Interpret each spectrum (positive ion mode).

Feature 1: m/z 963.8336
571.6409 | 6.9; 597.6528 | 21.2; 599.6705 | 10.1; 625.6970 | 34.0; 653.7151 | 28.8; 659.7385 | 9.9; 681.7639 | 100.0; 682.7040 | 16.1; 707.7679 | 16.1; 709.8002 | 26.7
Ion formula probably C61H112NaO6+. This scan alone may not settle the call. Eluted at 29.4 min.

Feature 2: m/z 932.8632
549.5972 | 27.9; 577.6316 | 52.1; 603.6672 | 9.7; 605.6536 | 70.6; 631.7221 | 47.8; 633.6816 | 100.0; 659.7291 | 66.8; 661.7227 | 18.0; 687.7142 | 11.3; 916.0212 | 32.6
Ion formula probably C59H114NO6+. Eluted at 29.4 min.

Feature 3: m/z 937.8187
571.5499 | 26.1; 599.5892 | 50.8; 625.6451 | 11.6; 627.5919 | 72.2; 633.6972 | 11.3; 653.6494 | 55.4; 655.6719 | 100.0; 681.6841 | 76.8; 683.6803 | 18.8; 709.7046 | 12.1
The ion is C59H110NaO6+. This scan alone may not settle the call. Eluted at 29.4 min.

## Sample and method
Organism or sample type: Homo sapiens
Acquired on: LTQ Orbitrap Velos
Preparation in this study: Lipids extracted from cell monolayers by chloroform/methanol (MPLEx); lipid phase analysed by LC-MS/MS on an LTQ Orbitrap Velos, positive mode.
Run details: time: 24 h; method: lipidomics LC-MS/MS positive mode, LTQ Orbitrap Velos; material: hepatocarcinoma cell line cells; extract: chloroform/methanol lipid phase (MPLEx); treatment: Ebola virus infection
Dataset: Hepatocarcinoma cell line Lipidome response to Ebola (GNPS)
Keywords: omics, lipidomics, Ebola
